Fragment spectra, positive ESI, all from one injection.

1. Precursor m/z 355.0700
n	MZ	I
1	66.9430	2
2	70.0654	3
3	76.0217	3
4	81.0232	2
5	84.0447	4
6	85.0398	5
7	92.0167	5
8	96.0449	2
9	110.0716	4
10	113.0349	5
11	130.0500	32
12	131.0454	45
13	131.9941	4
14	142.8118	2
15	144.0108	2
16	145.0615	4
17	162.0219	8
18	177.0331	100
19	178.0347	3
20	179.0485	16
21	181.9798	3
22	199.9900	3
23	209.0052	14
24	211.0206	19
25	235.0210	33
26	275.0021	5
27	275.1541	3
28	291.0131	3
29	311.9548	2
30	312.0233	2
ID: Fragments with one fitting formula: 130.0500 C5H8NO3+, 113.0349 C4H5N2O2+. tR 21 s.

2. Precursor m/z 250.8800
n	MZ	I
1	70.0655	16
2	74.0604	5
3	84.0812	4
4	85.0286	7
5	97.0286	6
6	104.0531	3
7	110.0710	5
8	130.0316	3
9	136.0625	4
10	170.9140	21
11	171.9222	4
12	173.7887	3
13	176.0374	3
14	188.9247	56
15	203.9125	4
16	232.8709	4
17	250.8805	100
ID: Likely inorganic or metal-containing ion. Estimated probability 0.80. tR 23 s.

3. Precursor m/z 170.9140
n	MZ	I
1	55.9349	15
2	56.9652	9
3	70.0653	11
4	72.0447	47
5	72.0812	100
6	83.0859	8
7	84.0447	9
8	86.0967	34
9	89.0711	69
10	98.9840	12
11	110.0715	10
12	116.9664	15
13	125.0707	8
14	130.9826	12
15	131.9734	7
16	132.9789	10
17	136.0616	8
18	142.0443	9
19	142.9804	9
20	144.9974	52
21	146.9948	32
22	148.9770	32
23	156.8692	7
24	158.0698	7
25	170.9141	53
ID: Not annotated. tR 25 s.

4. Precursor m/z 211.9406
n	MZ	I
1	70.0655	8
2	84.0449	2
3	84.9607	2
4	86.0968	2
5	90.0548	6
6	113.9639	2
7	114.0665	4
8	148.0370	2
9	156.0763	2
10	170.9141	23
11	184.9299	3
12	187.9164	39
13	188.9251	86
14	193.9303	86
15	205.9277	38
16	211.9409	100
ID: Likely inorganic or metal-containing ion. Estimated probability 0.80. tR 25 s.

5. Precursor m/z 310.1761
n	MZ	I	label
1	70.0656	74	C4H8N+
2	76.0218	9
3	76.1005	2
4	78.0176	4
5	84.0446	16	C4H6NO+
6	84.0809	12	C5H10N+
7	86.0966	3
8	98.0600	18	C5H8NO+
9	101.0212	2
10	102.0913	2
11	116.0162	3
12	116.0711	21	C5H10NO2+
13	126.0554	19	C6H8NO2+
14	129.1025	3
15	130.0502	4
16	131.0178	2
17	136.0761	16	C8H10NO+
18	144.0105	2
19	164.0176	4
20	179.0492	3
21	181.0447	5
22	182.0810	4
23	195.1128	13	C10H15N2O2+
24	213.1236	100	C10H17N2O3+ (C5H7NO lost)
25	214.1274	3
26	247.1078	4
27	292.1288	5
28	310.1758	37	C15H24N3O4+ precursor
ID: [M+H]+ of C15H23N3O4; probably Pro-Pro-Pro, O=C(O)C1CCCN1C(=O)C1CCCN1C(=O)C1CCCN1 or a near isomer. Class: Polypeptides. Estimated probability 0.76. tR 25 s.
Possible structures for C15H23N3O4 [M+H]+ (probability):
Pro-Pro-Pro, O=C(O)C1CCCN1C(=O)C1CCCN1C(=O)C1CCCN1, p=0.76
not listed, p=0.24

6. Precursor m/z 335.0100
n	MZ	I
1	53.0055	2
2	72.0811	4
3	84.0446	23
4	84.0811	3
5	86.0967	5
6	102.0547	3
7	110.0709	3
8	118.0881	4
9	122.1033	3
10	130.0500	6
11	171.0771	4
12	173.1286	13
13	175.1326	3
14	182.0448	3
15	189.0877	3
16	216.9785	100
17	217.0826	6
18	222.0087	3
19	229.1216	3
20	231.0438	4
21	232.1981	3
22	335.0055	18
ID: Fragments with one fitting formula: 130.0500 C5H8NO3+, 86.0967 C5H12N+, 84.0446 C4H6NO+. Formula candidates: C11H12ClN2O6S+ (61% of fragment height). tR 25 s.

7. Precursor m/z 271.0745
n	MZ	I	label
1	70.0654	10	C4H8N+
2	73.9722	1
3	84.0447	2
4	84.0811	1
5	86.0966	2
6	110.0715	4
7	127.0497	1
8	127.0865	2
9	130.0499	1
10	134.0602	14	C8H8NO+
11	137.0456	4
12	138.0496	1
13	139.0505	9	C6H7N2O2+
14	149.0713	5	C8H9N2O+
15	150.0552	18	C8H8NO2+
16	152.0709	100	C8H10NO2+
17	153.0751	2
18	155.0818	2
19	163.0866	2
20	172.9523	5
21	175.0868	6	C10H11N2O+ (CH4O3S lost)
22	176.0946	25	C10H12N2O+•
23	190.9627	2
24	219.0770	18	C11H11N2O3+ (H4OS lost)
25	220.0825	2
26	225.0878	2
27	227.0854	21	C10H15N2O2S+ (CO2 lost)
28	237.0870	8	C11H13N2O4+ (H2S lost)
29	252.9184	3
30	271.0746	48	C11H15N2O4S+ precursor
ID: [M+H]+ of C11H14N2O4S; best candidate, uncertain: Cc1ncc(CO)c(C2NC(C(=O)O)CS2)c1O. Estimated probability 0.54. tR 26 s.
Possible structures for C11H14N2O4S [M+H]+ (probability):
Cc1ncc(CO)c(C2NC(C(=O)O)CS2)c1O, p=0.54
Cc1ncc(CO)c(C=NC(CS)C(=O)O)c1O (in silico), p=0.07
not listed, p=0.39

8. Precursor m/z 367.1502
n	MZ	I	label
1	70.0656	9	C4H8N+
2	85.0288	6	C4H5O2+
3	86.0968	10	C5H12N+
4	110.0715	11
5	130.0647	16	C9H8N+
6	136.0762	11	C8H10NO+
7	138.0551	6	C7H8NO2+
8	144.0810	53	C10H10N+
9	146.0600	6	C9H8NO+
10	156.0806	41	C11H10N+
11	160.0763	6	C10H10NO+
12	168.0818	12	C12H10N+
13	170.0605	21	C11H8NO+
14	182.0603	22	C12H8NO+
15	184.0758	27	C12H10NO+
16	188.0711	34	C11H10NO2+
17	202.0865	43	C12H12NO2+
18	205.0969	26	C11H13N2O2+
19	212.0707	7
20	228.0672	7
21	229.0982	70	C13H13N2O2+
22	230.0813	100	C13H12NO3+
23	231.0838	6
24	240.1028	7	C15H14NO2+
25	247.1087	58	C13H15N2O3+
26	254.0817	20	C15H12NO3+
27	258.1123	12	C15H16NO3+
28	271.1076	9	C15H15N2O3+ (C2H8O4 lost)
29	276.1221	6
30	285.0717	6	C11H13N2O7+ (C6H10 lost)
31	294.1309	5
32	314.1047	9
33	331.1286	7	C17H19N2O5+ (2 H2O lost)
34	332.1138	34	C17H18NO6+ (H2O + NH3 lost)
35	350.1238	7	C17H20NO7+ (NH3 lost)
36	367.1518	34	C17H23N2O7+ precursor
ID: [M+H]+ of C17H22N2O7; probably 1-beta-D-Glucopyranosyl-L-tryptophan, NC(Cc1cn(C2OC(CO)C(O)C(O)C2O)c2ccccc12)C(=O)O or a near isomer. Estimated probability 0.74. tR 27 s.
Possible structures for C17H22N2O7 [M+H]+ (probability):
Tryptophan 2-C-mannoside, NC(Cc1c(C2OC(CO)C(O)C(O)C2O)[nH]c2ccccc12)C(=O)O, p=0.30
O=C(O)C1Cc2c([nH]c3ccccc23)C(C(O)C(O)C(O)C(O)CO)N1, p=0.12
1-beta-D-Glucopyranosyl-L-tryptophan, NC(Cc1cn(C2OC(CO)C(O)C(O)C2O)c2ccccc12)C(=O)O, p=0.10
not listed, p=0.48

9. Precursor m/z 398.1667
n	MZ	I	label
1	70.0656	4	C4H8N+
2	97.0286	10	C5H5O2+
3	102.0554	15	C4H8NO2+
4	110.0715	100	C5H8N3+
5	114.0418	4
6	136.0619	9	C5H6N5+
7	136.0759	32	C8H10NO+
8	137.0794	5
9	147.0591	6
10	227.1143	8	C9H15N4O3+
11	250.0953	15	C12H14N2O4+•
12	268.1677	4
13	281.1264	6
14	305.8354	4
ID: Best ion formula, uncertain: C16H24N5O7+. Estimated probability 0.64. tR 27 s.

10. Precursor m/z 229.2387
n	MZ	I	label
1	58.0655	10	C3H8N+
2	60.0813	11	C3H10N+
3	63.0030	2
4	69.0341	2
5	70.0654	11	C4H8N+
6	72.0811	7	C4H10N+
7	84.0446	3
8	84.0810	100	C5H10N+
9	85.0286	37
10	85.0843	2
11	86.0965	16	C5H12N+
12	98.0964	12	C6H12N+
13	103.1230	4
14	112.1122	36	C7H14N+
15	113.9633	2
16	127.0327	22
17	127.1232	19	C7H15N2+
18	127.9036	2
19	129.1388	39	C7H17N2+
20	130.1426	2
21	141.1031	2
22	142.0862	11
23	148.8758	2
24	154.9419	4
25	155.1550	3
26	171.0650	3
27	171.7939	2
28	172.9530	17
29	183.1130	2
30	186.1067	10
31	187.9170	12
32	190.9630	9
33	205.9277	11
34	223.8947	4
35	229.2382	13	C12H29N4+ precursor
ID: Ion C12H29N4+, likely [M+H]+ of C12H28N4; structure open. Estimated probability 0.75. tR 29 s.
Possible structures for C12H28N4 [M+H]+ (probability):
CC=NCCCNCCCCNCCCN, p=0.10
1,4,8,13-tetrazacyclohexadecane, C1CCNCCCNCCNCCCNC1, p=0.07
not listed, p=0.83

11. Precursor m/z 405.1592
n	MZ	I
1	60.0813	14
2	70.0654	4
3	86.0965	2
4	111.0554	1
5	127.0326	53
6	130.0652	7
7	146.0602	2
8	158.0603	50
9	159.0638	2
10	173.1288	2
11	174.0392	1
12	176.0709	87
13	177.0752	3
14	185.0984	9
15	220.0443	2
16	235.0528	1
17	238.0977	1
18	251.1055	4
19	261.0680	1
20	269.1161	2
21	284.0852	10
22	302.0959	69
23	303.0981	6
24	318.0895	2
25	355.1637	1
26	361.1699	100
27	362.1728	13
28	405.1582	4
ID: Precursor loses CO2 to 361.1699. Formula candidates: C19H25N4O4S+ (88% of fragment height). If right, neutral C19H24N4O4S, [M+H]+. Under C19H25N4O4S+: assigned ions: 361.1699 C18H25N4O2S+, 302.0959 C15H16N3O2S+, 284.0852 C15H14N3OS+, 176.0709 C10H10NO2+, 158.0603 C10H8NO+, 130.0652 C9H8N+, 127.0326 C5H7N2S+, 60.0813 C3H10N+. tR 29 s.

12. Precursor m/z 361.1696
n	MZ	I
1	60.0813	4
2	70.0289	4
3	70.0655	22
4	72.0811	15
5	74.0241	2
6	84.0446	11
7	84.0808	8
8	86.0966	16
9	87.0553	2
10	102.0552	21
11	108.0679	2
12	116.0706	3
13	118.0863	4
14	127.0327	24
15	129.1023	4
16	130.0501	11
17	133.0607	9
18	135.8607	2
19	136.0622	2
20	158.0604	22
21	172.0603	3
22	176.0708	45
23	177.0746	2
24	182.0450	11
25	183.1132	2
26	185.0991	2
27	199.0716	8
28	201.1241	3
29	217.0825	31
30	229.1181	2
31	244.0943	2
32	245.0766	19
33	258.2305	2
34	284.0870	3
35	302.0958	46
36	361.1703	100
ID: Precursor loses C3H9N to 302.0958. Fragments with one fitting formula: 136.0622 C5H6N5+, 130.0501 C5H8NO3+, 129.1023 C6H13N2O+, 118.0863 C5H12NO2+, 116.0706 C5H10NO2+, 102.0552 C4H8NO2+, 86.0966 C5H12N+, 84.0808 C5H10N+, 84.0446 C4H6NO+, 72.0811 C4H10N+, 70.0655 C4H8N+, 70.0289 C3H4NO+, 60.0813 C3H10N+. tR 29 s.

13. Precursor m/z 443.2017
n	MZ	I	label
1	59.0600	6	C2H7N2+
2	70.0654	34	C4H8N+
3	72.0812	33	C4H10N+
4	129.1026	11	C6H13N2O+
5	161.0230	7	C9H5O3+
6	179.0711	8	C10H11O3+
7	250.1446	73	C14H20NO3+
8	267.1704	100	C14H23N2O3+
9	356.0479	52
ID: Best ion formula, uncertain: C20H31N2O9+. Estimated probability 0.54. tR 30 s.
Possible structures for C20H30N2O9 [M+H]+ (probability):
COc1cc(CCC(=O)NCCCCN)ccc1OC1OC(C(=O)O)C(O)C(O)C1O (in silico), p=0.11
not listed, p=0.89

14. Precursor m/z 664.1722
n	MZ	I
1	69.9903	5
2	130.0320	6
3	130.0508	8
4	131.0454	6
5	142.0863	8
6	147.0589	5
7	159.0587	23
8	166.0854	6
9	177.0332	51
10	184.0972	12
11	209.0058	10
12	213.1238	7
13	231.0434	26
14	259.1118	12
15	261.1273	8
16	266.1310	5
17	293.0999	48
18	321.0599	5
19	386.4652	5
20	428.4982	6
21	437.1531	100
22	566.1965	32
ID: Precursor loses H3PO4 to 566.1965. Fragments with one fitting formula: 142.0863 C7H12NO2+. tR 31 s.

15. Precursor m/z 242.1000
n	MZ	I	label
1	76.0399	2	C2H6NO2+
2	83.0605	29
3	84.0447	7	C4H6NO+
4	86.0965	13	C5H12N+
5	112.0367	11	C3H7NNaO2+
6	129.0663	2
7	153.0522	6	C6H10NaO3+ (C3H7NO2 lost)
8	153.1571	2
9	196.1448	7
10	196.9297	2
11	197.1292	3
12	214.9876	2
13	224.0894	11	C9H15NNaO4+ (H2O lost)
14	242.1004	100	C9H17NNaO5+ precursor
ID: [M+Na]+ of C9H17NO5, probably pantothenic acid, CC(C)(CO)C(O)C(=O)NCCC(=O)O. Estimated probability 0.87. tR 32 s.
Possible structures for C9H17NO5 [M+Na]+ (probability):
pantothenic acid, CC(C)(CO)C(O)C(=O)NCCC(=O)O, p=0.87
not listed, p=0.13

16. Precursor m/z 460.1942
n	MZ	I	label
1	60.9331	6
2	70.0656	8	C4H8N+
3	84.0447	7	C4H6NO+
4	84.0811	9	C5H10N+
5	96.9982	6
6	180.0882	48	C7H10N5O+
7	194.1045	12	C8H12N5O+
8	303.0810	7
9	313.1406	100
10	331.1530	26	C15H19N6O3+
11	415.5115	9
ID: [M+H]+ of C20H25N7O6, probably 5-methyltetrahydrofolic acid, CN1c2c(nc(N)[nH]c2=O)NCC1CNc1ccc(C(=O)NC(CCC(=O)O)C(=O)O)cc1. Class: Pteridines and derivatives. Estimated probability 0.72. tR 33 s.
Possible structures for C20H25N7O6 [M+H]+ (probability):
5-methyltetrahydrofolic acid, CN1c2c(nc(N)[nH]c2=O)NCC1CNc1ccc(C(=O)NC(CCC(=O)O)C(=O)O)cc1, p=0.72
Nc1nc2c(c(=O)[nH]1)NC(CCNc1ccc(C(=O)NC(CCC(=O)O)C(=O)O)cc1)CN2, p=0.06
NC1NC(=O)C2=C(NCC3CN(c4ccc(C(=O)NC(CCC(=O)O)C(=O)O)cc4)CN23)N1, p=0.06
Cn1c(N)nc(=O)c2c1NCC(CNc1ccc(C(=O)NC(CCC(=O)O)C(=O)O)cc1)N2, p=0.04
not listed, p=0.12

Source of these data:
Organism or sample type: Mus musculus
Mass spectrometer: Q Exactive
Study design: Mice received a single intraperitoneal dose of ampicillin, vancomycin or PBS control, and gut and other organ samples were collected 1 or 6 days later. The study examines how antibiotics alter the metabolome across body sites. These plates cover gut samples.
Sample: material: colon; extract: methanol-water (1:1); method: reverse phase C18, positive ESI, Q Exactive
Data set: ABX 3D Mouse Plates 1-16
Keywords: 3DMouse
Accession: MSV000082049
